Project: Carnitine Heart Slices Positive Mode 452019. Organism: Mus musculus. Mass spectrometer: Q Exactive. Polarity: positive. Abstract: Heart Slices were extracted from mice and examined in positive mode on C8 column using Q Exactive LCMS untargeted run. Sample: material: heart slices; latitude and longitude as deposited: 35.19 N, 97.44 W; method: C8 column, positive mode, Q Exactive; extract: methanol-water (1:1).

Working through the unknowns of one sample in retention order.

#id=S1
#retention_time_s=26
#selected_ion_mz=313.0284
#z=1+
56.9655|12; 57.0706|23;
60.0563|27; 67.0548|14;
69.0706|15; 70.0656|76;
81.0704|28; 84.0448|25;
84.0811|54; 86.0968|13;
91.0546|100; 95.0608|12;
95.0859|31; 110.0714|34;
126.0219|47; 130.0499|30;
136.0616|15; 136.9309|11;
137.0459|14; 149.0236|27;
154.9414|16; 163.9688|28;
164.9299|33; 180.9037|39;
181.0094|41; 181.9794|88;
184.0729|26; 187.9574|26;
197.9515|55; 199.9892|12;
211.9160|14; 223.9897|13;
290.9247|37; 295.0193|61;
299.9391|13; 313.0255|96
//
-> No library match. No formula scored well. Neutral losses: H2O to 295.0193. Fragments with one fitting formula: 130.0499 C5H8NO3+, 110.0714 C5H8N3+, 95.0859 C7H11+, 95.0608 C5H7N2+, 91.0546 C7H7+, 86.0968 C5H12N+, 84.0811 C5H10N+, 84.0448 C4H6NO+, 81.0704 C6H9+, 70.0656 C4H8N+, 69.0706 C5H9+, 67.0548 C5H7+, 57.0706 C4H9+.

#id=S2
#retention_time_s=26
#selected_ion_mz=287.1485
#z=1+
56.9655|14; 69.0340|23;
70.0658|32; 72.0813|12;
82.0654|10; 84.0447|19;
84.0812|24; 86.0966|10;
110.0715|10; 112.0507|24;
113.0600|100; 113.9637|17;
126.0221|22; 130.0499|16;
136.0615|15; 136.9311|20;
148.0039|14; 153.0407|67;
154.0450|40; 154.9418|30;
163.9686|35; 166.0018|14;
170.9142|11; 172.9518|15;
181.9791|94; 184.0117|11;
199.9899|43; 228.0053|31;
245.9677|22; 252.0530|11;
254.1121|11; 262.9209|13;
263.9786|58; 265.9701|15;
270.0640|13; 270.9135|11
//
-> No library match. No formula scored well. Fragments with one fitting formula: 113.0600 C6H9O2+, 112.0507 C4H6N3O+, 110.0715 C5H8N3+, 86.0966 C5H12N+, 84.0812 C5H10N+, 84.0447 C4H6NO+, 82.0654 C5H8N+, 72.0813 C4H10N+, 70.0658 C4H8N+, 69.0340 C4H5O+.

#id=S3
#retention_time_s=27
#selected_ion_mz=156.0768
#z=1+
55.0550|4; 56.9655|3;
67.0549|8 [C5H7+ loss of CH3N3O2]; 69.0705|4 [C5H9+ loss of CHN3O2];
72.0814|5 [C4H10N+ loss of C2N2O2]; 72.9377|25;
74.9381|2; 78.9976|3;
81.0704|5; 82.0530|2;
83.0497|3; 83.0609|7 [C4H7N2+ from *Cc1c[nH]cn1];
84.9602|4; 85.0765|4 [C4H9N2+ loss of C2HNO2];
90.9481|4; 93.0451|5 [C5H5N2+ loss of CH5NO2];
93.0703|3; 95.0608|7 [C5H7N2+ loss of CH3NO2];
95.0859|4; 97.0651|5;
106.9922|5; 109.1014|5;
110.0715|100 [C5H8N3+ histidine immonium]; 111.0748|5;
113.9639|30; 114.0666|2;
115.9641|4; 125.0028|4;
130.9818|4; 131.9742|3;
136.0482|3; 136.9311|4;
154.0441|3; 156.0767|18 [precursor]
//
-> Likely histidine, NC(Cc1c[nH]cn1)C(=O)O (C6H9N3O2, [M+H]+). Likely class: Carboxylic acids and derivatives. (p = 0.81).
Candidates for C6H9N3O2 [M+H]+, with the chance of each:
histidine, NC(Cc1c[nH]cn1)C(=O)O, p=0.81
something else, p=0.19

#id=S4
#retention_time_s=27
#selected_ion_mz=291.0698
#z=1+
70.0657|7 [C4H8N+]; 98.0605|2;
116.0709|3; 120.0809|8 [C8H10N+];
159.0277|100 [C5H4N4NaO+]; 160.0322|5;
166.0863|6 [C9H12NO2+]; 169.9857|5;
170.9142|3; 175.0015|2;
237.9853|3; 250.8801|11;
267.8824|3; 268.8904|12;
272.1229|2; 272.9039|3;
291.0700|19 [precursor]
//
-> Likely Inosine, O=c1nc[nH]c2c1ncn2C1OC(CO)C(O)C1O (C10H12N4O5, [M+Na]+). Likely class: Purine nucleosides. (p = 0.81).
Candidates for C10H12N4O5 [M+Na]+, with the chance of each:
Inosine, O=c1nc[nH]c2c1ncn2C1OC(CO)C(O)C1O, p=0.81
something else, p=0.19

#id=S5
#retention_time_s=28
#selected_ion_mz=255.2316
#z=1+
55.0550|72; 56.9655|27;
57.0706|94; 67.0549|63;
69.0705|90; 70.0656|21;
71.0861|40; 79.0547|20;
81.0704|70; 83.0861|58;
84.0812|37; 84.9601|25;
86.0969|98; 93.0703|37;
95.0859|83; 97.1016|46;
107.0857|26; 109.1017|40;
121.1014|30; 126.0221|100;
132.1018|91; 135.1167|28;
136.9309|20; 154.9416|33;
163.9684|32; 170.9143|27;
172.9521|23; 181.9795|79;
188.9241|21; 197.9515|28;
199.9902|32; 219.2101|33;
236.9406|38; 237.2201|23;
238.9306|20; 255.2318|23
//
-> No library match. No formula scored well. Fragments with one fitting formula: 109.1017 C8H13+, 97.1016 C7H13+, 95.0859 C7H11+, 83.0861 C6H11+, 81.0704 C6H9+, 71.0861 C5H11+, 69.0705 C5H9+, 67.0549 C5H7+, 57.0706 C4H9+, 55.0550 C4H7+.

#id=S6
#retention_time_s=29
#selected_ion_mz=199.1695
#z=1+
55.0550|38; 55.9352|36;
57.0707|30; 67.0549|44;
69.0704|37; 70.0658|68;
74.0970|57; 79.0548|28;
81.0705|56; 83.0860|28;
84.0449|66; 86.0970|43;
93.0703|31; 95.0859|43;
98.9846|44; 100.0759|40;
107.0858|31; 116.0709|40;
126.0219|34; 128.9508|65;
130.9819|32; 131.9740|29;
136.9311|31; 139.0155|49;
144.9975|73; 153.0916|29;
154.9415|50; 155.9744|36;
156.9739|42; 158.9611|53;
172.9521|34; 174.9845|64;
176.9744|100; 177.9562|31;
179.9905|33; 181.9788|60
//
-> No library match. No formula scored well. Fragments with one fitting formula: 95.0859 C7H11+, 83.0860 C6H11+, 81.0705 C6H9+, 69.0704 C5H9+, 67.0549 C5H7+, 57.0707 C4H9+, 55.0550 C4H7+.

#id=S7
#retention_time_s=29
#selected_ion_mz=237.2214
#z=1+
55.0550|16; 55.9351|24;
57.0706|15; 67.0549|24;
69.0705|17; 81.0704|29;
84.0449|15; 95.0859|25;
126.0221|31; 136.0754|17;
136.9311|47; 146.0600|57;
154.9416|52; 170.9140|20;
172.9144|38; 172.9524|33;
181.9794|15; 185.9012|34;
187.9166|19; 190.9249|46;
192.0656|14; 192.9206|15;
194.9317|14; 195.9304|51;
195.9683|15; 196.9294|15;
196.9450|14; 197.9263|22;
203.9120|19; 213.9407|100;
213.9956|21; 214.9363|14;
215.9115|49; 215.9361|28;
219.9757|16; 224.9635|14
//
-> Ion formula C16H29O+; adduct and structure open. This scan alone may not settle the call. Some main peaks are unassigned, so the spectrum may be mixed.

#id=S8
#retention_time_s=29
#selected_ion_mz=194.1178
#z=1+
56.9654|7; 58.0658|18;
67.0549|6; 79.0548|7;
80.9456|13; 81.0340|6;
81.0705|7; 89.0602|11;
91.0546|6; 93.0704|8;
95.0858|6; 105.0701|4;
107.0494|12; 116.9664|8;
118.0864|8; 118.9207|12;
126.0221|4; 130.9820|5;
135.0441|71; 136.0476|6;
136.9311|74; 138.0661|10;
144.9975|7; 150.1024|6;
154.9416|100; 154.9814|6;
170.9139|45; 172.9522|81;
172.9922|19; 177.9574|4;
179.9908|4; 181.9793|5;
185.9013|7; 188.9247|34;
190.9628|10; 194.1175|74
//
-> C11H16NO2+; most likely C11H15NO2 as [M+H]+. No structure assigned. Some main peaks are unassigned, so the spectrum may be mixed.

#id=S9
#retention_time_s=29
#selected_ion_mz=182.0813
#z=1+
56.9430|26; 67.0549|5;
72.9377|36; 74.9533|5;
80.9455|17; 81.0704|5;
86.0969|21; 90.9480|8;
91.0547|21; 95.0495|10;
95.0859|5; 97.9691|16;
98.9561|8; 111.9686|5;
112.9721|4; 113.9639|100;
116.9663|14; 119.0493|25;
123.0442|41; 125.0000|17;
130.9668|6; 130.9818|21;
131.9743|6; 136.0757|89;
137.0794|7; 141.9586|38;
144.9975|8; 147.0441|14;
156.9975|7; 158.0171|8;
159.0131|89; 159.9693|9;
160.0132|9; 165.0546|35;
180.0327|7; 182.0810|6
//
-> Ion formula C9H12NO3+; adduct and structure open. Some main peaks are unassigned, so the spectrum may be mixed.

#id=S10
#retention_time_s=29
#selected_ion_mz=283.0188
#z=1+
55.0550|10 [C4H7+]; 57.0707|14 [C4H9+];
67.0550|7 [C5H7+]; 69.0705|19 [C5H9+];
71.0861|8; 79.0547|6 [C6H7+];
81.0705|11; 83.0860|9;
84.0448|5; 93.0701|8;
95.0860|10; 97.0651|6 [C6H9O+];
97.1015|8; 107.0857|4;
109.1016|7; 110.0350|4;
120.9663|15; 121.1014|4;
126.0219|7; 135.1170|4;
136.0143|4; 136.0619|6;
136.9310|6; 137.0458|50 [C4H9O5+];
149.1327|4; 150.0775|20;
152.0568|25; 153.0407|48 [C4H9O6+];
154.9417|7; 185.0422|8 [C6H10NaO5+ loss of H3PO4];
203.0526|4 [C6H12NaO6+ loss of HPO3]; 246.9972|7;
247.2420|4; 256.9402|5;
265.0077|18; 283.0188|100 [precursor]
//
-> C6H13NaO9P+; most likely C6H13O9P as [M+Na]+. No structure assigned. (p = 0.75)

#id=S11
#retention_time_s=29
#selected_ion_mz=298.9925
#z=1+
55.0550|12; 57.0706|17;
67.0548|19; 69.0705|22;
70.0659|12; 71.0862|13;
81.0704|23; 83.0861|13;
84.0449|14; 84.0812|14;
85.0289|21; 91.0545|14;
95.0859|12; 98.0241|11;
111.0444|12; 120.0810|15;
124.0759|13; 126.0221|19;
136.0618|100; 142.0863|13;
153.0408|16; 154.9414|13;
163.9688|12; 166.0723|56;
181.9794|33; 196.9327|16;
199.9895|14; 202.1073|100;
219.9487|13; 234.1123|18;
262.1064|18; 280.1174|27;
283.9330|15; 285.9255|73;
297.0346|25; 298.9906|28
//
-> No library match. No formula scored well. Fragments with one fitting formula: 98.0241 C4H4NO2+, 95.0859 C7H11+, 91.0545 C7H7+, 85.0289 C4H5O2+, 84.0812 C5H10N+, 84.0449 C4H6NO+, 83.0861 C6H11+, 81.0704 C6H9+, 71.0862 C5H11+, 70.0659 C4H8N+, 69.0705 C5H9+, 67.0548 C5H7+, 57.0706 C4H9+, 55.0550 C4H7+.

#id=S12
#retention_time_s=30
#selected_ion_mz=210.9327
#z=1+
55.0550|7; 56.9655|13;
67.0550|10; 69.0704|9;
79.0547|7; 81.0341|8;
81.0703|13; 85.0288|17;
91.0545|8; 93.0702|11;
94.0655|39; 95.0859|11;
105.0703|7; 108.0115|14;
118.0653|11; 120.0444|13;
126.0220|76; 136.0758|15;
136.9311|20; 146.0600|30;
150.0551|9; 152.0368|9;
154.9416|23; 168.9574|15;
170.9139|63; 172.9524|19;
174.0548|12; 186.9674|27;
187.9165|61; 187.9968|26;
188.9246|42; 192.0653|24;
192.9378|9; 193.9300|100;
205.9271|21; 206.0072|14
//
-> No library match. No formula scored well.

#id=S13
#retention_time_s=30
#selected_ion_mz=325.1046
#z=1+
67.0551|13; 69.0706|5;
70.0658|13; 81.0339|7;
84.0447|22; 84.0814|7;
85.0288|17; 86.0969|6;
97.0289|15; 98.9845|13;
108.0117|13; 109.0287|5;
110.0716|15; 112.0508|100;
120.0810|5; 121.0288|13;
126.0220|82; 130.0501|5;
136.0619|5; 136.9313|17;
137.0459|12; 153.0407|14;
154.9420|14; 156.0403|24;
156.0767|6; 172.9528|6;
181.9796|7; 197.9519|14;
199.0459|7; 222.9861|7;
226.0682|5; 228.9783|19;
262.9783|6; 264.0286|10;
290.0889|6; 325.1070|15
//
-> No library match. No formula scored well. Fragments with one fitting formula: 156.0767 C6H10N3O2+, 130.0501 C5H8NO3+, 112.0508 C4H6N3O+, 110.0716 C5H8N3+, 109.0287 C6H5O2+, 97.0289 C5H5O2+, 86.0969 C5H12N+, 85.0288 C4H5O2+, 84.0814 C5H10N+, 84.0447 C4H6NO+, 81.0339 C5H5O+, 70.0658 C4H8N+, 69.0706 C5H9+, 67.0551 C5H7+.

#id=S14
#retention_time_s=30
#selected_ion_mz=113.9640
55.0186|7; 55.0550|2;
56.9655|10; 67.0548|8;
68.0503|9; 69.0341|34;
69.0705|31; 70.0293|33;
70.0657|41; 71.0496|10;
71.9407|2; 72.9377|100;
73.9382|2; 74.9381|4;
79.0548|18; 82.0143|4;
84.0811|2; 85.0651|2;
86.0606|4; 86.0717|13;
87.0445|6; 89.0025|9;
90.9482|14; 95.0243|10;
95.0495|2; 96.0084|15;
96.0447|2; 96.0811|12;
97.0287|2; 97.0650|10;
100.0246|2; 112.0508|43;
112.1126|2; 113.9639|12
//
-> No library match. No formula scored well.

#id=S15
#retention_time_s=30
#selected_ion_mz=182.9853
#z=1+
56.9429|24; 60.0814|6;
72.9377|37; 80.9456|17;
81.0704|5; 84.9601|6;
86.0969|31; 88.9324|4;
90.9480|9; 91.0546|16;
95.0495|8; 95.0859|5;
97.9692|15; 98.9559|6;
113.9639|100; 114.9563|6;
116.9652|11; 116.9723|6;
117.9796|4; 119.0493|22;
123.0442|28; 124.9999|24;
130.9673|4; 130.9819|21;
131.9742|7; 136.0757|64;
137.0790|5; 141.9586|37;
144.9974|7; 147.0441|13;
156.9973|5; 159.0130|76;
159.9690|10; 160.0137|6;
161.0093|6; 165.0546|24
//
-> Likely inorganic or metal-containing ion. (p = 0.80)

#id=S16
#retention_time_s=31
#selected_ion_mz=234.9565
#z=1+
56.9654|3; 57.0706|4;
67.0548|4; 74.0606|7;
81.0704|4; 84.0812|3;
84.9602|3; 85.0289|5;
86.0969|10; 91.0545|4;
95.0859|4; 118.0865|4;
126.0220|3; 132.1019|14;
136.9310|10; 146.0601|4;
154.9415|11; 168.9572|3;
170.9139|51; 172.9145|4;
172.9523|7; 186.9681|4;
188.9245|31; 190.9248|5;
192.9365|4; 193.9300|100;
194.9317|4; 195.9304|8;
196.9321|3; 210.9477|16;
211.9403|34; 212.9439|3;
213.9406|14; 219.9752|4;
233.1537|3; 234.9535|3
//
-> Likely inorganic or metal-containing ion. (p = 0.80)
